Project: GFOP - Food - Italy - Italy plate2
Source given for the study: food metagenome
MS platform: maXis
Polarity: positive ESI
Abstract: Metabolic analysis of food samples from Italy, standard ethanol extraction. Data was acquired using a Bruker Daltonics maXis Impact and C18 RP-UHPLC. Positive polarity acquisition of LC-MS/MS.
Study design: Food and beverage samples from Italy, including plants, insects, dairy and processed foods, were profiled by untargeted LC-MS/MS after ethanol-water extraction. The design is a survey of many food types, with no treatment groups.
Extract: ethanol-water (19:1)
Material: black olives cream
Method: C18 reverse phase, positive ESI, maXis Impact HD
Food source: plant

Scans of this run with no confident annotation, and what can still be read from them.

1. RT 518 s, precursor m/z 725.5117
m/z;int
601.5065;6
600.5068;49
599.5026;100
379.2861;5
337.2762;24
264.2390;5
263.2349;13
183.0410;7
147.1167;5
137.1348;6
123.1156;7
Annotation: Ion C41H74O8P+, likely [M+H]+ of C41H73O8P; structure open.
Candidates for C41H73O8P [M+H]+, with the chance of each: CCCCCC=CCC=CCCCCCCCC(=O)OCC(COP(=O)(O)OCC)OC(=O)CCCCCCCC=CCC=CCCCCC: 0.30 | CCC=CCC=CCC=CCCCCCCCCCC(=O)OC(COC(=O)CCCCCCCC=CCCCCCC)COP(=O)(O)OCC: 0.09 | none of these: 0.61
Peak formulas, by exact mass: 147.1167 C11H15+ | 337.2762 C21H37O3+ | 379.2861 C23H39O4+

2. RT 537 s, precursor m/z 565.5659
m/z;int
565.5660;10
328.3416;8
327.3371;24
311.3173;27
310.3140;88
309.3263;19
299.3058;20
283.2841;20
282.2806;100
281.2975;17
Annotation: [M+H]+ of C36H72N2O2; probably N-[2-(hexadecanoylamino)ethyl]octadecanamide, CCCCCCCCCCCCCCCCCC(=O)NCCNC(=O)CCCCCCCCCCCCCCC or a near isomer.
Candidates for C36H72N2O2 [M+H]+, with the chance of each: N-[2-(hexadecanoylamino)ethyl]octadecanamide, CCCCCCCCCCCCCCCCCC(=O)NCCNC(=O)CCCCCCCCCCCCCCC: 0.73 | none of these: 0.27
Peak formulas, by exact mass: 281.2975 C18H37N2+ | 282.2806 C18H36NO+ | 299.3058 C18H39N2O+ | 309.3263 C20H41N2+ | 310.3140 C20H40NO+ | 327.3371 C20H43N2O+ | 565.5660 C36H73N2O2+ (precursor)

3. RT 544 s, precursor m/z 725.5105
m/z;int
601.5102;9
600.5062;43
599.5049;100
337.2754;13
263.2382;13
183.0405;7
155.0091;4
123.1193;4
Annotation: Ion C41H74O8P+, likely [M+H]+ of C41H73O8P; structure open.
Candidates for C41H73O8P [M+H]+, with the chance of each: CCCCCC=CCC=CCCCCCCCC(=O)OCC(COP(=O)(O)OCC)OC(=O)CCCCCCCC=CCC=CCCCCC: 0.30 | CCC=CCC=CCC=CCCCCCCCCCC(=O)OC(COC(=O)CCCCCCCC=CCCCCCC)COP(=O)(O)OCC: 0.09 | none of these: 0.61
Peak formulas, by exact mass: 263.2382 C18H31O+ | 337.2754 C21H37O3+ | 599.5049 C39H67O4+

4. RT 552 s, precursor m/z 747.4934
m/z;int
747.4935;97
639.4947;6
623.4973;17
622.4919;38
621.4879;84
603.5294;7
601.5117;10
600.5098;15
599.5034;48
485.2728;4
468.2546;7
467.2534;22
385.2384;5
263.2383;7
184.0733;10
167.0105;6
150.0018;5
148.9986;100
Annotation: Tentatively CCCCCC=CCC=CCCCCCCCC(=O)OCC(COP(=O)(O)OCC)OC(=O)CCCCCCCC=CCC=CCCCCC or a related isomer (C41H73O8P, [M+Na]+). Likely class: Glycerophospholipids.
Candidates for C41H73O8P [M+Na]+, with the chance of each: CCCCCC=CCC=CCCCCCCCC(=O)OCC(COP(=O)(O)OCC)OC(=O)CCCCCCCC=CCC=CCCCCC: 0.52 | CCCC=CCC=CCCCCCCCC(=O)OCC(COP(=O)(O)OCC)OC(=O)CCCCCCCCCC=CCC=CCCCCC: 0.07 | CCCCC=CCC=CCCCCCCCC(=O)OCC(COP(=O)(O)OCC)OC(=O)CCCCCCCC=CCC=CCCCCCC: 0.03 | none of these: 0.38
Peak formulas, by exact mass: 148.9986 C2H7NaO4P+ | 467.2534 C23H41NaO6P+ | 485.2728 C25H42O7P+ | 639.4947 C39H69NaO3P+ | 747.4935 C41H73NaO8P+ (precursor)

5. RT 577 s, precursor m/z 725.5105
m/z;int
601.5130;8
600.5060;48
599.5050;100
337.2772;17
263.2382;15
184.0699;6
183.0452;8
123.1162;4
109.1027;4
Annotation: Ion C41H74O8P+, likely [M+H]+ of C41H73O8P; structure open.
Candidates for C41H73O8P [M+H]+, with the chance of each: CCCCCC=CCC=CCCCCCCCC(=O)OCC(COP(=O)(O)OCC)OC(=O)CCCCCCCC=CCC=CCCCCC: 0.30 | CCC=CCC=CCC=CCCCCCCCCCC(=O)OC(COC(=O)CCCCCCCC=CCCCCCC)COP(=O)(O)OCC: 0.09 | none of these: 0.61
Peak formulas, by exact mass: 109.1027 C8H13+ | 183.0452 C12H7O2+ | 263.2382 C18H31O+ | 337.2772 C21H37O3+ | 599.5050 C39H67O4+

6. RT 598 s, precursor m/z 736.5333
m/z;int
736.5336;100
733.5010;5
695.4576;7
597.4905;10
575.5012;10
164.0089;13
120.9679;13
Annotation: Composition C40H75NNaO9+; not identified further. Another ion of the same compound would help confirm this.
Peak formulas, by exact mass: 164.0089 C6H5NaO4+• | 575.5012 C35H68NaO4+ | 736.5336 C40H75NNaO9+ (precursor)

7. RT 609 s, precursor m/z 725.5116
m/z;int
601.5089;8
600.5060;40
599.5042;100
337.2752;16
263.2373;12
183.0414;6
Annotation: Ion C41H74O8P+, likely [M+H]+ of C41H73O8P; structure open.
Candidates for C41H73O8P [M+H]+, with the chance of each: CCCCCC=CCC=CCCCCCCCC(=O)OCC(COP(=O)(O)OCC)OC(=O)CCCCCCCC=CCC=CCCCCC: 0.30 | CCC=CCC=CCC=CCCCCCCCCCC(=O)OC(COC(=O)CCCCCCCC=CCCCCCC)COP(=O)(O)OCC: 0.09 | none of these: 0.61
Peak formulas, by exact mass: 263.2373 C18H31O+ | 337.2752 C21H37O3+ | 599.5042 C39H67O4+

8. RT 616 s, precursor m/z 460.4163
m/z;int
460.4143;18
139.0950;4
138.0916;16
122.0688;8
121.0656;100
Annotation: [M+H]+ of C30H53NO2; probably N-Docosanoyltyramine, CCCCCCCCCCCCCCCCCCCCCC(=O)NCCc1ccc(O)cc1 or a near isomer. Likely class: Phenols.
Candidates for C30H53NO2 [M+H]+, with the chance of each: N-Docosanoyltyramine, CCCCCCCCCCCCCCCCCCCCCC(=O)NCCc1ccc(O)cc1: 0.50 | none of these: 0.50
Peak formulas, by exact mass: 121.0656 C8H9O+ | 138.0916 C8H12NO+ | 460.4143 C30H54NO2+ (precursor)

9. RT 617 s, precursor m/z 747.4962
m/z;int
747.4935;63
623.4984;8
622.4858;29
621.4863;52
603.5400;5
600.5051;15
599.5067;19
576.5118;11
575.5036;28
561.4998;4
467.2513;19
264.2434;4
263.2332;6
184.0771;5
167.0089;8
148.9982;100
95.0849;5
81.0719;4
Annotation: Tentatively CCCCCC=CCC=CCCCCCCCC(=O)OCC(COP(=O)(O)OCC)OC(=O)CCCCCCCC=CCC=CCCCCC or a related isomer (C41H73O8P, [M+Na]+).
Candidates for C41H73O8P [M+Na]+, with the chance of each: CCCCCC=CCC=CCCCCCCCC(=O)OCC(COP(=O)(O)OCC)OC(=O)CCCCCCCC=CCC=CCCCCC: 0.26 | none of these: 0.74
Peak formulas, by exact mass: 148.9982 C2H7NaO4P+ | 167.0089 C2H9NaO5P+ | 747.4935 C41H73NaO8P+ (precursor)

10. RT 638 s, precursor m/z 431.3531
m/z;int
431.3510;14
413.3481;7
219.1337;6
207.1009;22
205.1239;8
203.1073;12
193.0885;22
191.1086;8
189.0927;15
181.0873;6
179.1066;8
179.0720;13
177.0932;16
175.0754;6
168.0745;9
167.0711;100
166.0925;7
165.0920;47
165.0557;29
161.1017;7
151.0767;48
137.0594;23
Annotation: Ion formula probably C28H47O3+. A better scan would help confirm this.
Candidates for C28H46O3 [M+H]+, with the chance of each: CC1=C(C)C2=C(CCC(C)(CCCC(C)CCCC(C)CCCC(C)C)O2)C(=O)C1=O: 0.07 | CC(=CCC1=C(O)C(C)=C(C)C(=O)C1=O)CCCC(C)CCCC(C)CCCC(C)C: 0.04 | Cc1c(O)cc2c(c1C)OC(C)(CCCC(C)CCCC(C)CCCC(C)C)CC2=O: 0.03 | none of these: 0.86
Peak formulas, by exact mass: 137.0594 C8H9O2+ | 151.0767 C9H11O2+ | 165.0557 C9H9O3+ | 165.0920 C10H13O2+ | 167.0711 C9H11O3+ | 175.0754 C11H11O2+ | 177.0932 C11H13O2+ | 179.0720 C10H11O3+ | 179.1066 C11H15O2+ | 181.0873 C10H13O3+ | 189.0927 C12H13O2+ | 191.1086 C12H15O2+ | 193.0885 C11H13O3+ | 203.1073 C13H15O2+ | 205.1239 C13H17O2+ | 431.3510 C28H47O3+ (precursor)

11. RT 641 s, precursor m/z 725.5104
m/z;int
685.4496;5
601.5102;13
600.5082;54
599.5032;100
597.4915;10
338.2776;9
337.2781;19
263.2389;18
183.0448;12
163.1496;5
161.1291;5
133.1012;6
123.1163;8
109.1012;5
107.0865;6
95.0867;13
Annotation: Ion C41H74O8P+, likely [M+H]+ of C41H73O8P; structure open.
Candidates for C41H73O8P [M+H]+, with the chance of each: CCCCCC=CCC=CCCCCCCCC(=O)OCC(COP(=O)(O)OCC)OC(=O)CCCCCCCC=CCC=CCCCCC: 0.30 | CCC=CCC=CCC=CCCCCCCCCCC(=O)OC(COC(=O)CCCCCCCC=CCCCCCC)COP(=O)(O)OCC: 0.09 | none of these: 0.61
Peak formulas, by exact mass: 95.0867 C7H11+ | 107.0865 C8H11+ | 109.1012 C8H13+ | 133.1012 C10H13+ | 163.1496 C12H19+ | 183.0448 C12H7O2+ | 263.2389 C18H31O+ | 337.2781 C21H37O3+

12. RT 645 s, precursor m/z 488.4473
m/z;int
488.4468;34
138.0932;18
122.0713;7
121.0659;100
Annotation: Tentatively N-Tetracosanoyltyramine, CCCCCCCCCCCCCCCCCCCCCCCC(=O)NCCc1ccc(O)cc1 or a related isomer (C32H57NO2, [M+H]+).
Candidates for C32H57NO2 [M+H]+, with the chance of each: N-Tetracosanoyltyramine, CCCCCCCCCCCCCCCCCCCCCCCC(=O)NCCc1ccc(O)cc1: 0.68 | none of these: 0.32
Peak formulas, by exact mass: 121.0659 C8H9O+ | 138.0932 C8H12NO+ | 488.4468 C32H58NO2+ (precursor)

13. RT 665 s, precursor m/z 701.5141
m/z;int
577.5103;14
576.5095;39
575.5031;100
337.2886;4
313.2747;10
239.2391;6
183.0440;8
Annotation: Ion C39H74O8P+, likely [M+H]+ of C39H73O8P; structure open. Likely class: Glycerophospholipids.
Candidates for C39H73O8P [M+H]+, with the chance of each: 1-palmitoyl-2-linoleoyl-glycero-3-phosphoethanol, CCCCCC=CCC=CCCCCCCCC(=O)OC(COC(=O)CCCCCCCCCCCCCCC)COP(=O)(O)OCC: 0.30 | CCCCCC=CCC=CCCCCCCCC(=O)OCC(COP(=O)(O)OCC)OC(=O)CCCCCCCCCCCCCCC: 0.13 | CCCCCC=CCC=CCCCCCCCC(=O)OC(COC(=O)C(C)CCCCCCCCCCCCC)COP(=O)(O)OCC: 0.03 | none of these: 0.54
Peak formulas, by exact mass: 239.2391 C16H31O+ | 313.2747 C19H37O3+

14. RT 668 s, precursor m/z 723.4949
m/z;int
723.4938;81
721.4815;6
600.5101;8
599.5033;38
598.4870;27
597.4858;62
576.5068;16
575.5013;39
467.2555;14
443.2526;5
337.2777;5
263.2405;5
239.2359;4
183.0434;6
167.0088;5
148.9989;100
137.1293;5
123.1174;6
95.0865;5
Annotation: Tentatively CCCCCC=CCC=CCCCCCCCC(=O)OCC(COP(=O)(O)OCC)OC(=O)CCCCCCCCCCCCCCC or a related isomer (C39H73O8P, [M+Na]+).
Candidates for C39H73O8P [M+Na]+, with the chance of each: 1-palmitoyl-2-linoleoyl-glycero-3-phosphoethanol, CCCCCC=CCC=CCCCCCCCC(=O)OC(COC(=O)CCCCCCCCCCCCCCC)COP(=O)(O)OCC: 0.30 | CCCCCC=CCC=CCCCCCCCC(=O)OCC(COP(=O)(O)OCC)OC(=O)CCCCCCCCCCCCCCC: 0.20 | CCCCCC=CCC=CCCCCCCCC(=O)OC(COC(=O)C(C)CCCCCCCCCCCCC)COP(=O)(O)OCC: 0.04 | none of these: 0.46
Peak formulas, by exact mass: 95.0865 C7H11+ | 123.1174 C9H15+ | 148.9989 C2H7NaO4P+ | 167.0088 C2H9NaO5P+ | 263.2405 C18H31O+ | 337.2777 C21H37O3+ | 443.2526 C21H41NaO6P+ | 467.2555 C23H41NaO6P+ | 599.5033 C37H68NaO4+ | 723.4938 C39H73NaO8P+ (precursor)

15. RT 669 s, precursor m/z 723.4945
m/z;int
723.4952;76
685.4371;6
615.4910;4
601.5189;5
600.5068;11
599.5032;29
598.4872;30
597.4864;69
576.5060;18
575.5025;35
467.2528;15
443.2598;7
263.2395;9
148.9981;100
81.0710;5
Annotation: Tentatively CCCCCC=CCC=CCCCCCCCC(=O)OCC(COP(=O)(O)OCC)OC(=O)CCCCCCCCCCCCCCC or a related isomer (C39H73O8P, [M+Na]+). Likely class: Glycerophospholipids.
Candidates for C39H73O8P [M+Na]+, with the chance of each: 1-palmitoyl-2-linoleoyl-glycero-3-phosphoethanol, CCCCCC=CCC=CCCCCCCCC(=O)OC(COC(=O)CCCCCCCCCCCCCCC)COP(=O)(O)OCC: 0.30 | CCCCCC=CCC=CCCCCCCCC(=O)OCC(COP(=O)(O)OCC)OC(=O)CCCCCCCCCCCCCCC: 0.20 | CCCCCC=CCC=CCCCCCCCC(=O)OC(COC(=O)C(C)CCCCCCCCCCCCC)COP(=O)(O)OCC: 0.04 | none of these: 0.46
Peak formulas, by exact mass: 81.0710 C6H9+ | 148.9981 C2H7NaO4P+ | 263.2395 C18H31O+ | 443.2598 C23H40O6P+ | 467.2528 C23H41NaO6P+ | 599.5032 C37H68NaO4+ | 601.5189 C37H70NaO4+ | 723.4952 C39H73NaO8P+ (precursor)

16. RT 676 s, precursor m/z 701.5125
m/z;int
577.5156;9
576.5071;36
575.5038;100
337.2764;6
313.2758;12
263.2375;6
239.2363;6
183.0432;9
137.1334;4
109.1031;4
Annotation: Ion C39H74O8P+, likely [M+H]+ of C39H73O8P; structure open.
Candidates for C39H73O8P [M+H]+, with the chance of each: 1-palmitoyl-2-linoleoyl-glycero-3-phosphoethanol, CCCCCC=CCC=CCCCCCCCC(=O)OC(COC(=O)CCCCCCCCCCCCCCC)COP(=O)(O)OCC: 0.30 | CCCCCC=CCC=CCCCCCCCC(=O)OCC(COP(=O)(O)OCC)OC(=O)CCCCCCCCCCCCCCC: 0.13 | CCCCCC=CCC=CCCCCCCCC(=O)OC(COC(=O)C(C)CCCCCCCCCCCCC)COP(=O)(O)OCC: 0.03 | none of these: 0.54
Peak formulas, by exact mass: 109.1031 C8H13+ | 137.1334 C10H17+ | 183.0432 C5H12O5P+ | 263.2375 C18H31O+ | 313.2758 C19H37O3+ | 337.2764 C21H37O3+ | 575.5038 C37H67O4+

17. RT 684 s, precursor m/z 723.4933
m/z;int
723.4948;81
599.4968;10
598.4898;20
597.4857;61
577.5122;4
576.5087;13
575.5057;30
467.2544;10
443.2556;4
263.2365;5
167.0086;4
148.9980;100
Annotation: Tentatively CCCCCC=CCC=CCCCCCCCC(=O)OCC(COP(=O)(O)OCC)OC(=O)CCCCCCCCCCCCCCC or a related isomer (C39H73O8P, [M+Na]+).
Candidates for C39H73O8P [M+Na]+, with the chance of each: 1-palmitoyl-2-linoleoyl-glycero-3-phosphoethanol, CCCCCC=CCC=CCCCCCCCC(=O)OC(COC(=O)CCCCCCCCCCCCCCC)COP(=O)(O)OCC: 0.30 | CCCCCC=CCC=CCCCCCCCC(=O)OCC(COP(=O)(O)OCC)OC(=O)CCCCCCCCCCCCCCC: 0.20 | CCCCCC=CCC=CCCCCCCCC(=O)OC(COC(=O)C(C)CCCCCCCCCCCCC)COP(=O)(O)OCC: 0.04 | none of these: 0.46
Peak formulas, by exact mass: 148.9980 C2H7NaO4P+ | 167.0086 C2H9NaO5P+ | 263.2365 C16H32NaO+ | 467.2544 C23H41NaO6P+ | 723.4948 C39H73NaO8P+ (precursor)

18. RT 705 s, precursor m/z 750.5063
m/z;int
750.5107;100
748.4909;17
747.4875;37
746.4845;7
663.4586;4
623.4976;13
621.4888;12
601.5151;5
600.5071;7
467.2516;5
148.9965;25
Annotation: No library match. Formula candidates: C42H73NO8P+, score 0.18.

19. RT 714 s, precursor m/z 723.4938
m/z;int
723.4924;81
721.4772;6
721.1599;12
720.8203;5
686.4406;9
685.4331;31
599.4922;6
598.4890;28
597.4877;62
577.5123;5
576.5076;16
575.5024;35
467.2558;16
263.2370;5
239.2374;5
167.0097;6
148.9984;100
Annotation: Tentatively CCCCCC=CCC=CCCCCCCCC(=O)OCC(COP(=O)(O)OCC)OC(=O)CCCCCCCCCCCCCCC or a related isomer (C39H73O8P, [M+Na]+).
Candidates for C39H73O8P [M+Na]+, with the chance of each: 1-palmitoyl-2-linoleoyl-glycero-3-phosphoethanol, CCCCCC=CCC=CCCCCCCCC(=O)OC(COC(=O)CCCCCCCCCCCCCCC)COP(=O)(O)OCC: 0.30 | CCCCCC=CCC=CCCCCCCCC(=O)OCC(COP(=O)(O)OCC)OC(=O)CCCCCCCCCCCCCCC: 0.20 | CCCCCC=CCC=CCCCCCCCC(=O)OC(COC(=O)C(C)CCCCCCCCCCCCC)COP(=O)(O)OCC: 0.04 | none of these: 0.46
Peak formulas, by exact mass: 148.9984 C2H7NaO4P+ | 167.0097 C2H9NaO5P+ | 239.2374 C16H31O+ | 467.2558 C23H41NaO6P+ | 723.4924 C39H73NaO8P+ (precursor)

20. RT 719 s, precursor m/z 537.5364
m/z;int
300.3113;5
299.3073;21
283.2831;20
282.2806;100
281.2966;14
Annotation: Tentatively N-[2-(hexadecanoylamino)ethyl]hexadecanamide, CCCCCCCCCCCCCCCC(=O)NCCNC(=O)CCCCCCCCCCCCCCC or a related isomer (C34H68N2O2, [M+H]+).
Candidates for C34H68N2O2 [M+H]+, with the chance of each: N-[2-(hexadecanoylamino)ethyl]hexadecanamide, CCCCCCCCCCCCCCCC(=O)NCCNC(=O)CCCCCCCCCCCCCCC: 0.68 | none of these: 0.32
Peak formulas, by exact mass: 281.2966 C18H37N2+ | 282.2806 C18H36NO+ | 299.3073 C18H39N2O+

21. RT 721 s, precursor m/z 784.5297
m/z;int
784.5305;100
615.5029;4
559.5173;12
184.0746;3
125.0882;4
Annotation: Tentatively the lipid PC 38:8 (C46H76NO8P, [M+H-H2O]+).
Peak formulas, by exact mass: 184.0746 C5H15NO4P+ | 784.5305 C46H75NO7P+ (precursor)

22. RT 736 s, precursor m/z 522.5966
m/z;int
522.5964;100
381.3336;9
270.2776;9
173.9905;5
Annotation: Ion formula probably C36H76N+.
